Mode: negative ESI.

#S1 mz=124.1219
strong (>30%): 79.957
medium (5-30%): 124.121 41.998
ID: Likely inorganic or metal-containing ion. A better scan would help confirm this. The spectrum may be mixed. Retention 443 s. Energy setting: 35.

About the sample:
Species: Homo sapiens
Acquired on: Thermo Orbitrap Fusion Lumos Tribrid
Sample: material: bone marrow serum; clinical group: leukemia, short-term responder to CD19 CAR T therapy; time: day 28 after CAR T infusion; method: HILIC negative; treatment: CD19 CAR T cell therapy; sample source: Bone marrow serum
Study: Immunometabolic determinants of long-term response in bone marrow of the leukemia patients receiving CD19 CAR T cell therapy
